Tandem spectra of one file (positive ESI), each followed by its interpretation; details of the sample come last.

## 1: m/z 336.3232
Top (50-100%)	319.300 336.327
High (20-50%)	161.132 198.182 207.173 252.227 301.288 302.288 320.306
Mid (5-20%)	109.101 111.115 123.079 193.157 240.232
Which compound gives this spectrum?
Best ion formula, uncertain: C22H42NO+. This scan alone may not settle the call. RT = 12.8 min

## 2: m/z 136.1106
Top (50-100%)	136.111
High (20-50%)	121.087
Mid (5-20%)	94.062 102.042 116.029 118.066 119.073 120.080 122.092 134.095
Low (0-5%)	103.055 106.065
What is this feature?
The ion is C9H14N+. RT = 11.8 min

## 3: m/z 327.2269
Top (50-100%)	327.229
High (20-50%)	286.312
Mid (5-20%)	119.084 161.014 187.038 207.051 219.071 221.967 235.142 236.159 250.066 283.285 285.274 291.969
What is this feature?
Best ion formula, uncertain: C20H32NaO2+. This ion alone may not settle the call. RT = 10.6 min

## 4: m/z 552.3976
Top (50-100%)	184.073 [C5H15NO4P+] 552.401 [C28H59NO7P+ precursor]
High (20-50%)	104.106 [C5H14NO+]
Mid (5-20%)	166.062 [C5H13NO3P+] 185.078 199.034 [C5H12O6P+] 221.944 258.110 299.202 [C20H27O2+] 522.492 534.387 [C28H57NO6P+]
Low (0-5%)	98.981 105.106 127.036
Which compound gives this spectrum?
A weak lead: LPC 20:0, C28H58NO7P, [M+H]+. This scan alone may not settle the call. Estimated probability 0.52. RT = 10.4 min

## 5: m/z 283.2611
Top (50-100%)	177.163 247.240 [C18H31+]
High (20-50%)	121.100 [C9H13+] 123.114 129.091 [C7H13O2+] 135.115 [C10H15+] 139.111 [C9H15O+] 157.120 [C9H17O2+] 163.146 167.142 [C11H19O+] 181.161 248.245 265.250 [C18H33O+] 266.258
What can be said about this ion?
The ion is C18H35O2+. This scan alone may not settle the call. Estimated probability 0.91. RT = 12.5 min

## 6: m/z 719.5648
Top (50-100%)	184.074
Mid (5-20%)	125.000 [C2H6O4P+] 135.002 273.177 296.297 [C19H38NO+] 305.877 361.276 454.872 575.539 576.529 578.529 [C33H73NO4P+] 716.557 717.588 719.566 [C39H80N2O7P+ precursor]
Which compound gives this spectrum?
Best ion formula, uncertain: C39H80N2O7P+. This scan alone may not settle the call. Estimated probability 0.69. RT = 12.2 min

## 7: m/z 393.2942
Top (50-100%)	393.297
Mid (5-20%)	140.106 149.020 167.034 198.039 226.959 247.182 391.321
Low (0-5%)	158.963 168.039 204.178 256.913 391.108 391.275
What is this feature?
Best ion formula, uncertain: C22H42NaO4+. This scan alone may not settle the call. RT = 13.3 min

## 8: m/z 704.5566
Top (50-100%)	184.072 [C5H15NO4P+]
High (20-50%)	563.539 [C37H71O3+]
Mid (5-20%)	124.997 128.950 173.076 185.081 [C9H13O4+] 242.945 262.923 265.281 308.300 314.266 [C18H36NO3+] 339.286 [C21H39O3+] 364.262 701.540
Annotation?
Best ion formula, uncertain: C39H79NO7P+. Estimated probability 0.58. RT = 12.6 min

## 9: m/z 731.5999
Top (50-100%)	184.072 [C5H15NO4P+]
High (20-50%)	731.605 [C41H84N2O6P+ precursor]
Mid (5-20%)	125.003 169.925 253.030 353.016 396.202 414.266 419.304 [C21H44N2O4P+] 510.879 589.575 591.585 688.747 728.563
Annotation?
Best ion formula, uncertain: C41H84N2O6P+. This scan alone may not settle the call. Estimated probability 0.66. RT = 11.3 min

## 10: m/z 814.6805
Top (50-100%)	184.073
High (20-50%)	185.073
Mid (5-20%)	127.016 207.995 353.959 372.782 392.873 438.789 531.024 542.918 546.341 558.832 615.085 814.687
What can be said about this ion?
Best ion formula, uncertain: C46H93N3O6P+. This scan alone may not settle the call. Estimated probability 0.72. RT = 10.9 min

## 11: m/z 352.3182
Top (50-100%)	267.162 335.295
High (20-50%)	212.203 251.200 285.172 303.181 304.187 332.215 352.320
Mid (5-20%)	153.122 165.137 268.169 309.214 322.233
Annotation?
Best ion formula, uncertain: C22H42NO2+. This scan alone may not settle the call. Much of the strong signal is not assigned to this ion. RT = 11.2 min

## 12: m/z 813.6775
Top (50-100%)	184.074
High (20-50%)	813.686 [C47H94N2O6P+ precursor]
Mid (5-20%)	124.997 [C4HN2O3+] 185.078
Annotation?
Likely formula C47H93N2O6P ([M+H]+, ion C47H94N2O6P+). This scan alone may not settle the call. Estimated probability 0.76. RT = 13.1 min

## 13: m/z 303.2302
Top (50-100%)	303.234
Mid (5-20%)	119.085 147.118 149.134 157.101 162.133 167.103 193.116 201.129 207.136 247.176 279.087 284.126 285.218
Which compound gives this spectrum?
The ion is C20H31O2+. This scan alone may not settle the call. RT = 11.1 min

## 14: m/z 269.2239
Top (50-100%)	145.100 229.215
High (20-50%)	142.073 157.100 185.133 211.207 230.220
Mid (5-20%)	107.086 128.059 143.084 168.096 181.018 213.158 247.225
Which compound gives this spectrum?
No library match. Formula candidates: C15H29N2O2+, score 0.29. Precursor loses C4H8 to 213.158. Fragments with one fitting formula: 107.086 C8H11+. RT = 11.2 min

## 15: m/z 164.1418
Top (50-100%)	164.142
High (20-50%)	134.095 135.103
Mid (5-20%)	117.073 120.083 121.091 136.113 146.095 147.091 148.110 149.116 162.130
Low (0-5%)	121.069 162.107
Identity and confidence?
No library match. No confident formula. RT = 12.5 min

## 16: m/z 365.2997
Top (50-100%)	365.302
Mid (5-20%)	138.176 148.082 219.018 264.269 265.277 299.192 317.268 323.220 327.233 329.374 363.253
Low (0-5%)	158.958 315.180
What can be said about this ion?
Best ion formula, uncertain: C21H42NaO3+. This ion alone may not settle the call. RT = 12.4 min

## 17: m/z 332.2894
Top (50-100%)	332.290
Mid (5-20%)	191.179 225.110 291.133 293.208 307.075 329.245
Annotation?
Best ion formula, uncertain: C20H39NNaO+. This ion alone may not settle the call. RT = 12.6 min

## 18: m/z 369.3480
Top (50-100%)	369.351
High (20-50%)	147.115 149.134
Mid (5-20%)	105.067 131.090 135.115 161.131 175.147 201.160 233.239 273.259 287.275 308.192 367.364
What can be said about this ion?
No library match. Formula candidates: C22H45N2O2+, score 0.33. Fragments with one fitting formula: 149.134 C11H17+. RT = 11.8 min

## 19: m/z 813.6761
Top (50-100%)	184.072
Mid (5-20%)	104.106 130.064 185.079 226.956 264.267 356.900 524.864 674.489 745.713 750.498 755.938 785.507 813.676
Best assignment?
A weak lead: SM 42:3;O2, C47H91N2O6P, [M+H]+. The selected precursor is its M+2 isotope peak. Estimated probability 0.56. RT = 11.4 min

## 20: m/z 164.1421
Top (50-100%)	164.143 [C11H18N+ precursor]
High (20-50%)	135.104
Mid (5-20%)	107.074 134.095 [C9H12N+] 136.108
Low (0-5%)	103.959 108.077 121.077 133.848 148.109 149.120 150.126 [C10H16N+] 153.074 162.118
Identity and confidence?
Likely formula C11H17N ([M+H]+, ion C11H18N+). This scan alone may not settle the call. Estimated probability 0.85. RT = 13.0 min

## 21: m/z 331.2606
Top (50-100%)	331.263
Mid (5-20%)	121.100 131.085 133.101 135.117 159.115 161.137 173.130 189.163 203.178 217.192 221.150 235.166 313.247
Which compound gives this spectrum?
Best ion formula, uncertain: C22H35O2+. This scan alone may not settle the call. RT = 12.0 min

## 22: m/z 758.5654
Top (50-100%)	184.071 [C5H15NO4P+]
Mid (5-20%)	184.102 227.088 309.220 346.273 [C22H36NO2+] 410.193 475.847 499.900 524.318 533.688 603.868 691.515 756.616 758.566 [C42H81NO8P+ precursor]
What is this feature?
Likely formula C42H80NO8P ([M+H]+, ion C42H81NO8P+). This scan alone may not settle the call. Estimated probability 0.73. RT = 12.1 min

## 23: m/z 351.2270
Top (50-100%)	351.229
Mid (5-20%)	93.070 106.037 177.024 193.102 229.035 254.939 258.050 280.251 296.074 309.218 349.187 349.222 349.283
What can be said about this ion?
Best ion formula, uncertain: C22H32NaO2+. This ion alone may not settle the call. RT = 11.7 min

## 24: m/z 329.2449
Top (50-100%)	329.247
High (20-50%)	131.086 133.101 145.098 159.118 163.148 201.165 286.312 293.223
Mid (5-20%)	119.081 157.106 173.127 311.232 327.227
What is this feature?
The ion is C22H33O2+. This scan alone may not settle the call. RT = 11.7 min

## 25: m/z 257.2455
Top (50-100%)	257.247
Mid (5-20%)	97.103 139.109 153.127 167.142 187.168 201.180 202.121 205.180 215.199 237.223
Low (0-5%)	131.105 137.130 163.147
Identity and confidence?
The ion is C16H33O2+. This scan alone may not settle the call. RT = 12.4 min

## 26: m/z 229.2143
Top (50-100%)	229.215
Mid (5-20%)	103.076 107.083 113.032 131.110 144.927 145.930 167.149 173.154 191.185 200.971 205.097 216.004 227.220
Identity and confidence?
Best ion formula, uncertain: C14H29O2+. This scan alone may not settle the call. Much of the strong signal is not assigned to this ion. RT = 11.2 min

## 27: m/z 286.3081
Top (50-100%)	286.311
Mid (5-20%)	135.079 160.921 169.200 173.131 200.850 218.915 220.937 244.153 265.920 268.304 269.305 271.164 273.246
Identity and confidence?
Best ion formula, uncertain: C18H40NO+. This scan alone may not settle the call. RT = 12.0 min

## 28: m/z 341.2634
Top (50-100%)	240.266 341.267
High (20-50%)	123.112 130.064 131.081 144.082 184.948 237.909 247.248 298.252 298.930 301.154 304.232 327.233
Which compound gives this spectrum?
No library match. No confident formula. RT = 10.5 min

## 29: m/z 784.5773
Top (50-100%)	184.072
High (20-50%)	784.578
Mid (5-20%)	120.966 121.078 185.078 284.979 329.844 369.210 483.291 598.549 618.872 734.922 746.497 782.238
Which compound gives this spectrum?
Best ion formula, uncertain: C42H84NNaO8P+. This ion alone may not settle the call. Estimated probability 0.87. RT = 12.0 min

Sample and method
Species: Fusobacterium periodonticum
MS platform: maXis
Sample metadata: material: biofilm extract
Study: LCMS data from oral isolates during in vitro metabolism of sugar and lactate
